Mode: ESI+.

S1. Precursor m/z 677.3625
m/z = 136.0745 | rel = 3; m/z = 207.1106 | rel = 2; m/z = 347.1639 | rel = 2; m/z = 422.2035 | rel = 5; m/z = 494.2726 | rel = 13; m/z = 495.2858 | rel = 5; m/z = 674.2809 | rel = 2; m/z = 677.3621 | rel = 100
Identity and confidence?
Likely formula C34H50N6O7 ([M+Na]+, ion C34H50N6NaO7+). Another ion of the same compound would help confirm this. It comes off at 5.5 min.
Annotated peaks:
  m/z 207.1106 C9H16N2NaO2+
  m/z 347.1639 C21H21N3O2+•
  m/z 494.2726 C22H39N4NaO7+•
  m/z 677.3621 C34H50N6NaO7+ precursor

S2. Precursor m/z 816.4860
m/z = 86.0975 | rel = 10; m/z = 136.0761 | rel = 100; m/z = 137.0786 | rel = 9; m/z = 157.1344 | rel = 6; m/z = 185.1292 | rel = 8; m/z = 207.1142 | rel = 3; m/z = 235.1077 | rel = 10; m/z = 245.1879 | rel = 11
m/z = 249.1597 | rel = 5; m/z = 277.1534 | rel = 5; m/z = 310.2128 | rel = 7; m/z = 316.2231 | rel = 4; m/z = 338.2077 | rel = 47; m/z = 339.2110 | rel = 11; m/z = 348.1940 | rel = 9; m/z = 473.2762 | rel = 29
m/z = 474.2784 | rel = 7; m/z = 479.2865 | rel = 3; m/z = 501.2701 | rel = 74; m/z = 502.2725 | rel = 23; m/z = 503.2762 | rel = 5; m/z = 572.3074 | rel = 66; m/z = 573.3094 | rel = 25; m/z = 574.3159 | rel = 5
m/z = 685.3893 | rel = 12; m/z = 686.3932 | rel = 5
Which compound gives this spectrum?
Likely formula C41H65N7O10 ([M+H]+, ion C41H66N7O10+). It comes off at 5.5 min.
Annotated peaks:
  m/z 86.0975 C5H12N+
  m/z 136.0761 C8H10NO+
  m/z 157.1344 C8H17N2O+
  m/z 185.1292 C9H17N2O2+
  m/z 235.1077 C12H15N2O3+
  m/z 249.1597 C14H21N2O2+
  m/z 310.2128 C16H28N3O3+
  m/z 338.2077 C17H28N3O4+
  m/z 348.1940 C19H22N7+
  m/z 501.2701 C25H41O10+
  m/z 572.3074 C26H44N4O10+•

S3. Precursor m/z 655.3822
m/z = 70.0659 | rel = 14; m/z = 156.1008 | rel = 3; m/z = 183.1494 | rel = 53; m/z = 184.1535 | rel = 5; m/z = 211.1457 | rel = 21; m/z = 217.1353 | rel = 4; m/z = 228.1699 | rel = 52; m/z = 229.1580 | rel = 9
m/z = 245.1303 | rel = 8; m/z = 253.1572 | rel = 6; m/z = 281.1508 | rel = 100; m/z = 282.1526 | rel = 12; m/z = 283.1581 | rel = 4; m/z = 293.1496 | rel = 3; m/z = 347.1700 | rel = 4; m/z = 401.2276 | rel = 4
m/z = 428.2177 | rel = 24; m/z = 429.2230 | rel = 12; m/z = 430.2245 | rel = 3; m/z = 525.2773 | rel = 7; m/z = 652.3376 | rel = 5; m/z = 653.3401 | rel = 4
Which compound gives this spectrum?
Likely formula C34H50N6O7 ([M+H]+, ion C34H51N6O7+). It comes off at 5.5 min.
Annotated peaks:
  m/z 70.0659 C4H8N+
  m/z 183.1494 C10H19N2O+
  m/z 428.2177 C21H28N6O4+•

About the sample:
Sample origin: Coffea arabica
MS platform: maXis
Latitude and longitude as deposited: 32.87 N, 117.23 W
Extract: ethanol-water (9:1)
Method: C18 reverse phase UHPLC, maXis Impact HD, ESI positive
Material: brewed liquid coffee
Coffee form: ground
Data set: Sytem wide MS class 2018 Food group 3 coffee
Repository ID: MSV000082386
